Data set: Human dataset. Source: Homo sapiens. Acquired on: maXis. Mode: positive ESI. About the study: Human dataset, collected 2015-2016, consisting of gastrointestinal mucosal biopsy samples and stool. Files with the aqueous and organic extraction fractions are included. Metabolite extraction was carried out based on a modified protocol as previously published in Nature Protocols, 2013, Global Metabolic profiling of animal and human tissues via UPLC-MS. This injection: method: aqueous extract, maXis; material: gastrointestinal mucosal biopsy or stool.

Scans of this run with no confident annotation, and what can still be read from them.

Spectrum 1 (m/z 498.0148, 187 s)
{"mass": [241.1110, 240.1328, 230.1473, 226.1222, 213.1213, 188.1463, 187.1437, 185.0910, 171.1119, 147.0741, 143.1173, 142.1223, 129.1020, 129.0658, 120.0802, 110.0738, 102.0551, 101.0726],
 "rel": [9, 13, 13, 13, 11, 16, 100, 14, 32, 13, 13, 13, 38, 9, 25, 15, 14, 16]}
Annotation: By mass alone: 120.0802 C8H10N+, 102.0551 C4H8NO2+.

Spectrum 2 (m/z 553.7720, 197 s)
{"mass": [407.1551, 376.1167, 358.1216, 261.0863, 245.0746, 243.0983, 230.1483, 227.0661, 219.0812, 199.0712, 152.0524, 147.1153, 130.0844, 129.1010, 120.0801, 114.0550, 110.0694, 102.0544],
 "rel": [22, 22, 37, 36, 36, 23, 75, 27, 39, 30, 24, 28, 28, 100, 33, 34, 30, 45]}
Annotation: By mass alone: 114.0550 C5H8NO2+, 102.0544 C4H8NO2+.

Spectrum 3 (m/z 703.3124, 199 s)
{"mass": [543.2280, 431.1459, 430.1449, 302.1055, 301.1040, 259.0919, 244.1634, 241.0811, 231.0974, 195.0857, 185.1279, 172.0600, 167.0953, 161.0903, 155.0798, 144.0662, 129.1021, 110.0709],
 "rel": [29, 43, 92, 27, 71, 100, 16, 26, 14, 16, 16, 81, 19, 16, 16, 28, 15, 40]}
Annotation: By mass alone: 161.0903 C6H13N2O3+.

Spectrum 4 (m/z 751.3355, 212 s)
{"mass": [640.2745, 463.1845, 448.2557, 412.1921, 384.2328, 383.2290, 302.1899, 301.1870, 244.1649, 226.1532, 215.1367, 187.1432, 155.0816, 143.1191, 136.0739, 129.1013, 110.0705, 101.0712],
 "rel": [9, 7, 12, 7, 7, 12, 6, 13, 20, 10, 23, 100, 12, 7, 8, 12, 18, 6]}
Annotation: By mass alone: 101.0712 C4H9N2O+.

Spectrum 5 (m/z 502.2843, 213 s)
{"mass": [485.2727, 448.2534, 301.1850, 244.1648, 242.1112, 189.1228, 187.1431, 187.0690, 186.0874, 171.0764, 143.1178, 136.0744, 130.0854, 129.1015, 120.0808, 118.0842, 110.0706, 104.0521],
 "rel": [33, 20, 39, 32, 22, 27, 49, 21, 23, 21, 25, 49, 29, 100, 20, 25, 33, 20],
 "ann": ["", "C22H34N5O5+ (loss of 3 H2O)", "C13H25N4O4+", "C11H22N3O3+", "C10H16N3O4+", "C8H17N2O3+", "C9H19N2O2+", "", "C7H12N3O3+", "C7H11N2O3+", "C7H15N2O+", "C8H10NO+", "C6H12NO2+", "C6H13N2O+", "C8H10N+", "", "C5H8N3+", ""]}
Annotation: Tentative composition C22H40N5O8+. A better scan would help confirm this.

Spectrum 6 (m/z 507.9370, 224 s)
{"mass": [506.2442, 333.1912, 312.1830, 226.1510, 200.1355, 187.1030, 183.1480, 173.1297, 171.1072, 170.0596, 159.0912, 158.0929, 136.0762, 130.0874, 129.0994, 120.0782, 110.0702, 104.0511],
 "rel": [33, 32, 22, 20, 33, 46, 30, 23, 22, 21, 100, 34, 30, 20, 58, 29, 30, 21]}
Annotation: By mass alone: 136.0762 C8H10NO+.

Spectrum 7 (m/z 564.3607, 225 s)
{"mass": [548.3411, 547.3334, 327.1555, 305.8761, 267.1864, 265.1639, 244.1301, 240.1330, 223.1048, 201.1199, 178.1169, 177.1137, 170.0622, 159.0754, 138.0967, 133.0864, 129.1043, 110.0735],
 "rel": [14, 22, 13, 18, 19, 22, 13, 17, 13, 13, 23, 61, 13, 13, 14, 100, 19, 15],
 "ann": ["", "C24H51O13+ (loss of NH3)", "", "", "", "C12H25O6+", "", "", "", "", "", "", "", "", "", "C6H13O3+", "", ""]}
Annotation: Tentative composition C24H54NO13+. Class: Organooxygen compounds.

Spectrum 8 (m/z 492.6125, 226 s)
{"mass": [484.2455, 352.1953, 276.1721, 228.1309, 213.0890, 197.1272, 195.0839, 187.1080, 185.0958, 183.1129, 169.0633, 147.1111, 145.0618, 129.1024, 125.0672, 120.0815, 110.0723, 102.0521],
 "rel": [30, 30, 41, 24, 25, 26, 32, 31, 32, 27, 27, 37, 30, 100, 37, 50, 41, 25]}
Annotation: By mass alone: 147.1111 C6H15N2O2+, 120.0815 C8H10N+.

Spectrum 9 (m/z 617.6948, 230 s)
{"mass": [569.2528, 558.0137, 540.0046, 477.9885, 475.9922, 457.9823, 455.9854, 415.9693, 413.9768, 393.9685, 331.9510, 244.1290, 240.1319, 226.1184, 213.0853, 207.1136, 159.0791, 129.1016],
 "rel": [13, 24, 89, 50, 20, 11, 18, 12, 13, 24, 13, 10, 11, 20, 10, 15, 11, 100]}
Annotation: No annotation.

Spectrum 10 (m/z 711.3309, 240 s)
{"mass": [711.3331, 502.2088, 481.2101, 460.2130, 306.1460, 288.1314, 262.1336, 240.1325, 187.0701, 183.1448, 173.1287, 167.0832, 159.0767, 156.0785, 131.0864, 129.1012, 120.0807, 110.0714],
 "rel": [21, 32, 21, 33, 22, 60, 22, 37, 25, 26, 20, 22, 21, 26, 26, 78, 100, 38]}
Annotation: By mass alone: 131.0864 C10H11+, 120.0807 C8H10N+.

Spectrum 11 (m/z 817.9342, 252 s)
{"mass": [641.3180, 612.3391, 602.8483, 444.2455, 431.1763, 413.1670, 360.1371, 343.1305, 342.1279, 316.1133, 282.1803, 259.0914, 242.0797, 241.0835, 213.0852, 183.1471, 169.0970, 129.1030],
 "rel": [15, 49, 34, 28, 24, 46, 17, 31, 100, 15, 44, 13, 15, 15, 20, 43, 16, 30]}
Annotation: By mass alone: 129.1030 C6H13N2O+.

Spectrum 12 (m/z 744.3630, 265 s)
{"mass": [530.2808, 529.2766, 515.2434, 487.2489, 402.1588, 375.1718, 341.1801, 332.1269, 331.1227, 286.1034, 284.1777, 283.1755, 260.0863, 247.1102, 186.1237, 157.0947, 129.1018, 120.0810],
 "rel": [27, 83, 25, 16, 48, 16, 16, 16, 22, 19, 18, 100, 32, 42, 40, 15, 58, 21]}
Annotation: By mass alone: 120.0810 C8H10N+.

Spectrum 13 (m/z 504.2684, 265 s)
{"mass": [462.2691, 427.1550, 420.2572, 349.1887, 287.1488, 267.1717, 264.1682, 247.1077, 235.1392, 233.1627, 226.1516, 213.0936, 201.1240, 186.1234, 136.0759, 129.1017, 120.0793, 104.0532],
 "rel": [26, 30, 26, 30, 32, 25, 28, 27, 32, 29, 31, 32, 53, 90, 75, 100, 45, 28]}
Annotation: No annotation.

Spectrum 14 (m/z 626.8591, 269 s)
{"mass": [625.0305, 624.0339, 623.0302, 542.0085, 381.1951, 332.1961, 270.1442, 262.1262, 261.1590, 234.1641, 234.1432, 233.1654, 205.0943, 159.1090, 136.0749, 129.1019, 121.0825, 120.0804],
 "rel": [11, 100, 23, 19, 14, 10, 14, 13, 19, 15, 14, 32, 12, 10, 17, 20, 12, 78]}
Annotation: By mass alone: 120.0804 C8H10N+.

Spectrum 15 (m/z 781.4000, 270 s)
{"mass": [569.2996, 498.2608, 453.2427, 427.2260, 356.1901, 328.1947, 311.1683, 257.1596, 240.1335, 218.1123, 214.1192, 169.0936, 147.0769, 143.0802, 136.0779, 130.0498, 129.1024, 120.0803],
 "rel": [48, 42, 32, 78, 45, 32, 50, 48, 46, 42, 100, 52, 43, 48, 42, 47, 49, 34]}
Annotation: By mass alone: 130.0498 C5H8NO3+, 120.0803 C8H10N+.

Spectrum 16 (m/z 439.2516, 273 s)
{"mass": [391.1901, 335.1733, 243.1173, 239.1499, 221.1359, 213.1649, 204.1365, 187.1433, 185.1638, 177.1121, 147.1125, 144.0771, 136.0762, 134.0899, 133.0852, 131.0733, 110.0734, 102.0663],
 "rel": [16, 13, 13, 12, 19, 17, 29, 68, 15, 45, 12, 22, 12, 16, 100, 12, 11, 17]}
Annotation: By mass alone: 136.0762 C8H10NO+.

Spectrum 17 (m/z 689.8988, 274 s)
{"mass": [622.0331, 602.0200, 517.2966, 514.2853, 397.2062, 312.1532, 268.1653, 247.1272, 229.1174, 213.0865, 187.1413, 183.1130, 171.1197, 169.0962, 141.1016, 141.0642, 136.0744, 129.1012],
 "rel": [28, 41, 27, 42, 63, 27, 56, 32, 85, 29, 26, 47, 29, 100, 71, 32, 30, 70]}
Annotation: Unknown.

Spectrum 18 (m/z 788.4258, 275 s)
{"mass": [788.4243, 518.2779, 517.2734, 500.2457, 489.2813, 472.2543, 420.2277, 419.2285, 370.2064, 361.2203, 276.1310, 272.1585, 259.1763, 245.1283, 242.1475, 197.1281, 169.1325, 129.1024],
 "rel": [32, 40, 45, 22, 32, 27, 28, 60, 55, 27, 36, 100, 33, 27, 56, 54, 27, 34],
 "ann": ["C37H58N9O10+ (precursor)", "", "", "", "", "", "", "", "", "", "", "", "C11H23N4O3+", "C14H17N2O2+", "", "C10H17N2O2+", "C9H17N2O+", "C6H13N2O+"]}
Annotation: Tentative composition C37H58N9O10+.

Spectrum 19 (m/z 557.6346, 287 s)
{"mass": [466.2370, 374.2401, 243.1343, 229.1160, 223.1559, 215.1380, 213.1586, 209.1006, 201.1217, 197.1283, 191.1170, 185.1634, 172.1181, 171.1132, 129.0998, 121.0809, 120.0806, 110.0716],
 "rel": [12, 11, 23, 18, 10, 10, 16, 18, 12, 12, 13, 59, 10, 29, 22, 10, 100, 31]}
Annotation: By mass alone: 120.0806 C8H10N+.

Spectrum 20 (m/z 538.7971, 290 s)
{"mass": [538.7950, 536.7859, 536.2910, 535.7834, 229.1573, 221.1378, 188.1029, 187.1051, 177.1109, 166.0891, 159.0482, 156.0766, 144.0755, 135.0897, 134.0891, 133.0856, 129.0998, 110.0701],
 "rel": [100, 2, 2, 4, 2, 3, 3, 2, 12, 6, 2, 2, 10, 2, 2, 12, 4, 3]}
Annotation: By mass alone: 144.0755 C5H10N3O2+.

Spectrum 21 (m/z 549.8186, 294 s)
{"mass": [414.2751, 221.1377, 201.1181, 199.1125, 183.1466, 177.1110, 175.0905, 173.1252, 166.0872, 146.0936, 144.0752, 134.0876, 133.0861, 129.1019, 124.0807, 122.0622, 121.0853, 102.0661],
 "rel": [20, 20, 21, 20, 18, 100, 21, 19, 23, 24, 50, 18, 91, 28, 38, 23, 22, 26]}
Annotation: By mass alone: 144.0752 C5H10N3O2+, 121.0853 C5H13O3+.

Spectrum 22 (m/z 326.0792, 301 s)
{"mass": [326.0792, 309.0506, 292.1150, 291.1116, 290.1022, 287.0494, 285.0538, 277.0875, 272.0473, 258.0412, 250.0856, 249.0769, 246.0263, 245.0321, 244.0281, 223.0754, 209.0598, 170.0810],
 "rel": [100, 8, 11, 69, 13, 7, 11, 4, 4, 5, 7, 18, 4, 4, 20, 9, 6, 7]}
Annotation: Mass differences fit NH3 to 309.0506, HCl to 290.1022.

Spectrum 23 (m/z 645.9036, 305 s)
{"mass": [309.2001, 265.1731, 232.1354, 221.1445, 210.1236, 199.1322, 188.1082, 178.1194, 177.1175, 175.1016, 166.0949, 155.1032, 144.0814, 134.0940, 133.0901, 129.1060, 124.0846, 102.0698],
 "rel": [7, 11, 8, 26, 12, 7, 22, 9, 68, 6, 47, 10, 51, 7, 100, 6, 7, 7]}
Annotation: By mass alone: 144.0814 C10H10N+.

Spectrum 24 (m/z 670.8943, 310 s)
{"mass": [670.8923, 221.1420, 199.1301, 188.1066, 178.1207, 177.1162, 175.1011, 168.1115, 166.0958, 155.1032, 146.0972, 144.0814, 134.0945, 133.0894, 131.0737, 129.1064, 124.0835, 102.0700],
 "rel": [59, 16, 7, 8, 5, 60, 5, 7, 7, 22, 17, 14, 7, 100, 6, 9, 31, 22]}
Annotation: By mass alone: 146.0972 C10H12N+, 144.0814 C10H10N+.

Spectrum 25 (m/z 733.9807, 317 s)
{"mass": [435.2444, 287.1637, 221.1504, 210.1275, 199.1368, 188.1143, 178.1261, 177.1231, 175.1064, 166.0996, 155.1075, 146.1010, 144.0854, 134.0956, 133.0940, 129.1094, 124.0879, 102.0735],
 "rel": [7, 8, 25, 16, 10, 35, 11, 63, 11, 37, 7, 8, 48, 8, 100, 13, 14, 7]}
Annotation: By mass alone: 155.1075 C9H15O2+.
